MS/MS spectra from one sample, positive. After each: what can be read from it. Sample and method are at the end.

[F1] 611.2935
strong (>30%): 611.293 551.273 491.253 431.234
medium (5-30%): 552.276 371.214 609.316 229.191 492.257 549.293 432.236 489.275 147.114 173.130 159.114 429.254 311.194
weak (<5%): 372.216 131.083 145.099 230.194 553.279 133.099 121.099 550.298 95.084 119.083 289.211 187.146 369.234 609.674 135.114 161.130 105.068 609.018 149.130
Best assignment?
Losses from the precursor: C2H4O2 to 551.273, C6H12O6 to 431.234. Retention 433 s.

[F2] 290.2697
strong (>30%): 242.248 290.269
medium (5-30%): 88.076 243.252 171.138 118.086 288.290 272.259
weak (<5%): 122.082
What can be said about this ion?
C16H36NO3+; most likely C16H35NO3 as [M+H]+. No structure assigned. Likely class: Organonitrogen compounds. (p = 0.81). Retention 359 s.
Ranked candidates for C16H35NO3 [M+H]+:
N,N-bis(2-hydroxyethyl)dodecan-1-amine oxide, CCCCCCCCCCCC[N+]([O-])(CCO)CCO 0.46
something else 0.54
Annotated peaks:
290.269 = C16H36NO3+ precursor
272.259 = C16H34NO2+
242.248 = C15H32NO+
118.086 = C5H12NO2+
88.076 = C4H10NO+

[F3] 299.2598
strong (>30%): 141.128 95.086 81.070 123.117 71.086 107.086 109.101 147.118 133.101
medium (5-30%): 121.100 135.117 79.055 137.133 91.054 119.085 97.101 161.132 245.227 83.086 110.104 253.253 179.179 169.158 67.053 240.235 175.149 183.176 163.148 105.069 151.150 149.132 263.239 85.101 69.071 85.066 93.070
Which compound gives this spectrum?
Tentatively 10-Oxooctadecanoic acid, CCCCCCCCC(=O)CCCCCCCCC(=O)O (C18H34O3, [M+H]+). Likely class: Fatty Acyls. (p = 0.65). Retention 475 s.
Ranked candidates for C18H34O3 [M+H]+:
10-Oxooctadecanoic acid, CCCCCCCCC(=O)CCCCCCCCC(=O)O 0.65
something else 0.35
Annotated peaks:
263.239 = C18H31O+
253.253 = C17H33O+
245.227 = C18H29+
183.176 = C12H23O+
179.179 = C13H23+
169.158 = C11H21O+
163.148 = C12H19+
161.132 = C12H17+
149.132 = C11H17+
147.118 = C11H15+
141.128 = C9H17O+
137.133 = C10H17+
135.117 = C10H15+
133.101 = C10H13+
123.117 = C9H15+
121.100 = C9H13+
119.085 = C9H11+
109.101 = C8H13+
107.086 = C8H11+
105.069 = C8H9+
97.101 = C7H13+
95.086 = C7H11+
93.070 = C7H9+
91.054 = C7H7+
85.101 = C6H13+
85.066 = C5H9O+
83.086 = C6H11+
81.070 = C6H9+
79.055 = C6H7+
71.086 = C5H11+
69.071 = C5H9+
67.053 = C5H7+

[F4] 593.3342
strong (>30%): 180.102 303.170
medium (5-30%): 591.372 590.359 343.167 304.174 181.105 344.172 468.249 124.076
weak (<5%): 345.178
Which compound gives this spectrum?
Tentatively Urobilinogen, CCC1=C(C)C(Cc2[nH]c(Cc3[nH]c(CC4NC(=O)C(C)=C4CC)c(C)c3CCC(=O)O)c(CCC(=O)O)c2C)NC1=O (C33H44N4O6, [M+H]+). Likely class: Tetrapyrroles and derivatives. (p = 0.64). Retention 352 s.
Ranked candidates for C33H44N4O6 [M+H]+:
Urobilinogen, CCC1=C(C)C(Cc2[nH]c(Cc3[nH]c(CC4NC(=O)C(C)=C4CC)c(C)c3CCC(=O)O)c(CCC(=O)O)c2C)NC1=O 0.64
CCC1=C(C)C(Cc2[nH]c(Cc3[nH]c(CC4NC(=O)C(CC)=C4C)c(C)c3CCC(=O)O)c(CCC(=O)O)c2C)NC1=O 0.06
something else 0.30
Annotated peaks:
303.170 = C17H23N2O3+
180.102 = C10H14NO2+
124.076 = C7H10NO+

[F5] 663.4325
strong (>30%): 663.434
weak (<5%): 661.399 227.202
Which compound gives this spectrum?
Ion formula C32H64NaO12+; adduct and structure open. This ion alone may not settle the call. Retention 450 s.

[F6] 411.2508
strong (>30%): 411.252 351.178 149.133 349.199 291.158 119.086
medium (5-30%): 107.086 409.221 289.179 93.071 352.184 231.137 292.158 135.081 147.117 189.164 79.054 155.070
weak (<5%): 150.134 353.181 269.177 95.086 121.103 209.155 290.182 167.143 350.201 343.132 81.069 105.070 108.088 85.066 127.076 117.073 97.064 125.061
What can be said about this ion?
Ion formula C24H36NaO4+; adduct and structure open. This ion alone may not settle the call. (p = 0.98). Retention 379 s.
Annotated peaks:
411.252 = C24H36NaO4+ precursor
269.177 = C15H25O4+
209.155 = C13H21O2+
189.164 = C14H21+
149.133 = C11H17+
147.117 = C11H15+
135.081 = C9H11O+
119.086 = C9H11+
107.086 = C8H11+
95.086 = C7H11+
93.071 = C7H9+

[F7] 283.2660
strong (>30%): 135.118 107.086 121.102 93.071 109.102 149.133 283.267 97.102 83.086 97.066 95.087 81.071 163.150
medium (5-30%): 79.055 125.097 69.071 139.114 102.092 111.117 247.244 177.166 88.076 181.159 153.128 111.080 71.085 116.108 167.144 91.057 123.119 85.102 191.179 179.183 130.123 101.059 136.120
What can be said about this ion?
C18H35O2+; most likely C18H34O2 as [M+H]+. No structure assigned. A better scan would help confirm this. (p = 0.80). Retention 544 s.
Annotated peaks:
283.267 = C18H35O2+ precursor
247.244 = C18H31+
181.159 = C12H21O+
167.144 = C11H19O+
153.128 = C10H17O+
149.133 = C11H17+
135.118 = C10H15+
125.097 = C8H13O+
121.102 = C9H13+
111.117 = C8H15+
111.080 = C7H11O+
109.102 = C8H13+
107.086 = C8H11+
101.059 = C5H9O2+
97.102 = C7H13+
97.066 = C6H9O+
95.087 = C7H11+
93.071 = C7H9+
85.102 = C6H13+
83.086 = C6H11+
81.071 = C6H9+
79.055 = C6H7+
71.085 = C5H11+
69.071 = C5H9+

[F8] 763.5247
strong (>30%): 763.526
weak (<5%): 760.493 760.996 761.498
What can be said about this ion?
Ion formula C38H76NaO13+; adduct and structure open. This ion alone may not settle the call. Retention 527 s.

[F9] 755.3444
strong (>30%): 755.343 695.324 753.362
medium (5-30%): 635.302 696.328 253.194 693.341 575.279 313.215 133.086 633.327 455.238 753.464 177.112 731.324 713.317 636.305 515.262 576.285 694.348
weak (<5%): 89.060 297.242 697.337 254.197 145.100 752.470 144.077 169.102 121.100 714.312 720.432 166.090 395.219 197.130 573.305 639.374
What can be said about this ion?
Losses from the precursor: C2H4O2 to 695.324, C6H12O6 to 575.279. Fragments with one fitting formula: 89.060 C4H9O2+. Retention 432 s.

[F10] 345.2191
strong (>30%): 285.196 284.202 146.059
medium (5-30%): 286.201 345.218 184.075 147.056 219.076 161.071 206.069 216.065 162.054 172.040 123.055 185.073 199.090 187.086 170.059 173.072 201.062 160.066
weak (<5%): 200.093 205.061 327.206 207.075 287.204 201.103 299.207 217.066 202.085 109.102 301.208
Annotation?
C20H29N2O3+; most likely C20H28N2O3 as [M+H]+. No structure assigned. (p = 0.84). Retention 355 s.
Annotated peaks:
345.218 = C20H29N2O3+ precursor
327.206 = C20H27N2O2+
285.196 = C18H25N2O+
284.202 = C19H26NO+
219.076 = C11H11N2O3+
216.065 = C12H10NO3+
207.075 = C10H11N2O3+
205.061 = C10H9N2O3+
201.103 = C12H13N2O+
187.086 = C11H11N2O+
185.073 = C11H9N2O+
184.075 = C12H10NO+
173.072 = C10H9N2O+
172.040 = C10H6NO2+
170.059 = C11H8NO+
162.054 = C9H8NO2+
161.071 = C9H9N2O+
147.056 = C8H7N2O+
146.059 = C9H8NO+
123.055 = C6H7N2O+

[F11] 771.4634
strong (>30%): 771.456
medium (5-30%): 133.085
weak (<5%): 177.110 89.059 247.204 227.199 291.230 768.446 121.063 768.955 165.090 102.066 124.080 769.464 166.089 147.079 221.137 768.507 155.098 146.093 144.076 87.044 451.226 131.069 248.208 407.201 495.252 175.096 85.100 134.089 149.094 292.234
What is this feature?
Fragments with one fitting formula: 89.059 C4H9O2+, 87.044 C4H7O2+, 85.100 C6H13+. Retention 445 s.

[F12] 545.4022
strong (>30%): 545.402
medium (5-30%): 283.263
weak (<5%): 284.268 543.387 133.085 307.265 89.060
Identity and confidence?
Fragments with one fitting formula: 89.060 C4H9O2+. Tentative formulas, best first: C37H53O3+ 0.39; C30H57O8+ 0.10. Retention 517 s.

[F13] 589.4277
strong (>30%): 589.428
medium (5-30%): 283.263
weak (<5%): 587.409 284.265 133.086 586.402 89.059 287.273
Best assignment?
Fragments with one fitting formula: 89.059 C4H9O2+. Tentative formulas, best first: C32H62O7P+ 0.16. Retention 516 s.

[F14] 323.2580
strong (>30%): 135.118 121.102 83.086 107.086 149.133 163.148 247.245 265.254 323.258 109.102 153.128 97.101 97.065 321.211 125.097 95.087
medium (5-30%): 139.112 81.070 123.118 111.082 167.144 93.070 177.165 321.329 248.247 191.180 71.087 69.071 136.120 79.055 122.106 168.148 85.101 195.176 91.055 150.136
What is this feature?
Tentative composition C18H36NaO3+. (p = 0.75). Retention 464 s.
Ranked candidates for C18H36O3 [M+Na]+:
18-hydroxyoctadecanoic acid, O=C(O)CCCCCCCCCCCCCCCCCO 0.24
10(S)-Hydroxyoctadecanoic acid, CCCCCCCCC(O)CCCCCCCCC(=O)O 0.11
9-hydroxy-octadecanoate, CCCCCCCCCC(O)CCCCCCCC(=O)O 0.04
11-Hydroxystearic acid, CCCCCCCC(O)CCCCCCCCCC(=O)O 0.04
something else 0.57
Annotated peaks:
323.258 = C18H36NaO3+ precursor
265.254 = C18H33O+
247.245 = C18H31+
195.176 = C13H23O+
177.165 = C13H21+
167.144 = C11H19O+
153.128 = C10H17O+
149.133 = C11H17+
139.112 = C9H15O+
135.118 = C10H15+
125.097 = C8H13O+
123.118 = C9H15+
121.102 = C9H13+
111.082 = C7H11O+
109.102 = C8H13+
107.086 = C8H11+
97.101 = C7H13+
97.065 = C6H9O+
95.087 = C7H11+
93.070 = C7H9+
91.055 = C7H7+
85.101 = C6H13+
83.086 = C6H11+
81.070 = C6H9+
79.055 = C6H7+
71.087 = C5H11+
69.071 = C5H9+

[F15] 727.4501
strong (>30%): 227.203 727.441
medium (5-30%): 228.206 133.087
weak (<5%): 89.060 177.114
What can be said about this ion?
Tentative formulas, best first: C35H67O15+ 0.23. Retention 447 s.

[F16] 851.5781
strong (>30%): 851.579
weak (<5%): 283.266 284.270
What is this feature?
[M+Na]+ of C42H84O15; a weak lead is CCCCCCCCCCCCCCCC(=O)OCCOCCOCCOCCOCCOCCOCCOCCOCCOCCOCCOCCOCCO or something close to it. This ion alone may not settle the call. (p = 0.55). Retention 524 s.
Annotated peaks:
851.579 = C42H84NaO15+ precursor
283.266 = C18H35O2+

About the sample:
Species: Homo sapiens
Mass spectrometer: maXis
Preparation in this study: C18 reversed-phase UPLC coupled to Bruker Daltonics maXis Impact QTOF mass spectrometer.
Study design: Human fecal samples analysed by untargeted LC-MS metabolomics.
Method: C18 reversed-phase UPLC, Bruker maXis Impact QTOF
Material: feces
Title: ONR - Human- QTOF
MassIVE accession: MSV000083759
